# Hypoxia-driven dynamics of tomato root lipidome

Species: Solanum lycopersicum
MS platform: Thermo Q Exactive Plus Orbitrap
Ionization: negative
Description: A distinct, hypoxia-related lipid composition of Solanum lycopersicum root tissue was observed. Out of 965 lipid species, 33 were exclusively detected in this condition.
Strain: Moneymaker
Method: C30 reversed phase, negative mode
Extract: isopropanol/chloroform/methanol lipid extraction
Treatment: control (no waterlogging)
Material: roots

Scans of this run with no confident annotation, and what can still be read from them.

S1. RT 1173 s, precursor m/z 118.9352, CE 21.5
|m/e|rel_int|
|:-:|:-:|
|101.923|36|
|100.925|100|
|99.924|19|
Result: Likely inorganic or metal-containing ion. A better scan would help confirm this. (p = 0.78) The spectrum may be mixed.

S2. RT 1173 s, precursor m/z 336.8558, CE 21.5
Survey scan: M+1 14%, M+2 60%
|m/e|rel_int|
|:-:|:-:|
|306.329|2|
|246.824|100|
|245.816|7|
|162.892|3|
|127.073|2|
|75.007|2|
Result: Likely inorganic or metal-containing ion. (p = 0.80)

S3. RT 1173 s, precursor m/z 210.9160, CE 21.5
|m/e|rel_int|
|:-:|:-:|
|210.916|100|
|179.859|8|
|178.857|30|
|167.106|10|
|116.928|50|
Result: Likely inorganic or metal-containing ion. (p = 0.80)

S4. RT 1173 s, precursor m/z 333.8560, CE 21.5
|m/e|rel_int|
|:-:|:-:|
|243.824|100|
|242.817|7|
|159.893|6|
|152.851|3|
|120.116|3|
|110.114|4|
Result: Likely inorganic or metal-containing ion. A better scan would help confirm this. (p = 0.78)

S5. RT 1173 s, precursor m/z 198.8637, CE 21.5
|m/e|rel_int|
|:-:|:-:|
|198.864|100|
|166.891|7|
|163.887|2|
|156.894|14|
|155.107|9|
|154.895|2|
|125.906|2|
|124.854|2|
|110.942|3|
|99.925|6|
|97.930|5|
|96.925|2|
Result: Likely inorganic or metal-containing ion. (p = 0.80) The spectrum may be mixed.

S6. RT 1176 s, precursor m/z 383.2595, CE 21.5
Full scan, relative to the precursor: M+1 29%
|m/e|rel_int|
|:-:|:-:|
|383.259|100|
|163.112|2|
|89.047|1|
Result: The ion is C25H35O3-. A better scan would help confirm this.

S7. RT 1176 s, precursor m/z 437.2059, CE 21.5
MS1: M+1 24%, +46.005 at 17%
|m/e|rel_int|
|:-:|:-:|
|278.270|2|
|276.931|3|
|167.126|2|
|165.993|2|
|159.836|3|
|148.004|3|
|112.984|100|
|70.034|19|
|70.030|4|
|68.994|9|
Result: Best ion formula, uncertain: C23H30N2NaO5-. This ion alone may not settle the call.

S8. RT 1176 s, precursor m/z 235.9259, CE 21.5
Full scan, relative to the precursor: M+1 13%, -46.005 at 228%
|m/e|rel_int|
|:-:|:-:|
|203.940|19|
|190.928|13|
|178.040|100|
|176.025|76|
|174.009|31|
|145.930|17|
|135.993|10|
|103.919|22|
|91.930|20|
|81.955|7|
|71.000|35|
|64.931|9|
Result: Likely inorganic or metal-containing ion. A better scan would help confirm this. (p = 0.78)

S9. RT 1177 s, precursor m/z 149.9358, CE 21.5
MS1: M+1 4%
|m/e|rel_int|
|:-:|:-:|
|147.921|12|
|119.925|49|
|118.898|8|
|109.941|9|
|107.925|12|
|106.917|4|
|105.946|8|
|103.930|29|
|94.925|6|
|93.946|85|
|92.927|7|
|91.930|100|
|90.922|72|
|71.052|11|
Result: Likely inorganic or metal-containing ion. (p = 0.80)

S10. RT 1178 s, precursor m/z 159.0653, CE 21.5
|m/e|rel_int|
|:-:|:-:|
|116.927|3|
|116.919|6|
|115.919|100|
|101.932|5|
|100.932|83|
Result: Likely inorganic or metal-containing ion. (p = 0.80) The spectrum may be mixed.

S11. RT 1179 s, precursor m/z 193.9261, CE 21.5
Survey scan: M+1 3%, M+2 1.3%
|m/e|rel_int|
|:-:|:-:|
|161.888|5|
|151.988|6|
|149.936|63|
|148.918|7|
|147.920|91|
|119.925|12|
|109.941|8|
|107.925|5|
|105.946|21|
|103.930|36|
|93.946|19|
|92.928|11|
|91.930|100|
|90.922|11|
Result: Likely inorganic or metal-containing ion. (p = 0.80)

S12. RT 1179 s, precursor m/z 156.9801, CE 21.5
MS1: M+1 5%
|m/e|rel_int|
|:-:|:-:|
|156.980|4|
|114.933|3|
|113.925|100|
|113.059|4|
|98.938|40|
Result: Likely inorganic or metal-containing ion. (p = 0.80)

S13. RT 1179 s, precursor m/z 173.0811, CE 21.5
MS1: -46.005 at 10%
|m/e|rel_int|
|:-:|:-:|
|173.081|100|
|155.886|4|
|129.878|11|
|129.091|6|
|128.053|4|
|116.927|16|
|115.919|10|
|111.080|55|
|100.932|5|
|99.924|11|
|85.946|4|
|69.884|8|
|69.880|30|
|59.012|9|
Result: Likely inorganic or metal-containing ion. A better scan would help confirm this. (p = 0.78)

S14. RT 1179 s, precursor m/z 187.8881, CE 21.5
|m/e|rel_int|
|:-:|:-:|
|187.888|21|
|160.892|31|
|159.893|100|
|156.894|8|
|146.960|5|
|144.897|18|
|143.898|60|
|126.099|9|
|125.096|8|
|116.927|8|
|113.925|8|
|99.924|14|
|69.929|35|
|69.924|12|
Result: Likely inorganic or metal-containing ion. (p = 0.80)

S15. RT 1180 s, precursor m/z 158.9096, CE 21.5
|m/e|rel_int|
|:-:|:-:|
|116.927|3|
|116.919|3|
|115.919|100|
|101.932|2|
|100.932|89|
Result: Likely inorganic or metal-containing ion. (p = 0.80) The spectrum may be mixed.
